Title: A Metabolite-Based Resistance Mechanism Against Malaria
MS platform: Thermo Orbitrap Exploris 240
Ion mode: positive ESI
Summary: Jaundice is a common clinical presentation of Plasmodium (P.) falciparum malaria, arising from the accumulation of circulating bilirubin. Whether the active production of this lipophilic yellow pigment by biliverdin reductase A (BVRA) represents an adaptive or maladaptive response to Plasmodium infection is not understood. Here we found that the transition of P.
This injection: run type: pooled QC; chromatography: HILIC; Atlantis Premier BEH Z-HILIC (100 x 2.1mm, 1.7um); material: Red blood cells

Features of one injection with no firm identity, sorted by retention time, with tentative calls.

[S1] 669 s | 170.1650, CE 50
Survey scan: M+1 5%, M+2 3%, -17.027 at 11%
45.9835[46%], 70.0650[55%] <C4H8N+>, 72.0806[100%] <C4H10N+ (loss of C5H10N2)>, 99.0920[58%] <C5H11N2+ (loss of C4H9N)>, 101.0352[55%], 170.1659[90%] <precursor>
Best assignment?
C9H20N3+; most likely C9H19N3 as [M+H]+. No structure assigned. Estimated probability 0.78.
Structure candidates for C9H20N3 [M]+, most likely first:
- 1,3,5-triethyl-2,4-dihydro-1,3,5-triazin-1-ium, CCN1C=[N+](CC)CN(CC)C1 (10%)
- other (90%)

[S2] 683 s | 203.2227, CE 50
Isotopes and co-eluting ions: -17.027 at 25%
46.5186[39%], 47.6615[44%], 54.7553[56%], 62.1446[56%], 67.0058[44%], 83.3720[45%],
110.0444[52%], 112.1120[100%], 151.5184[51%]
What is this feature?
Tentative composition C10H27N4+. Some main peaks are unassigned, so the spectrum may be mixed.

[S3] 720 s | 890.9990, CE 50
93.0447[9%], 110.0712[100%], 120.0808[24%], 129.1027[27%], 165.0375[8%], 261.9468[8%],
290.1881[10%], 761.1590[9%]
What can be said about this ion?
By mass alone: 120.0808 C8H10N+, 110.0712 C5H8N3+, 93.0447 C5H5N2+. Possible markers: 120.0808 (phenylalanine immonium), 110.0712 (histidine immonium). The spectrum may be mixed.
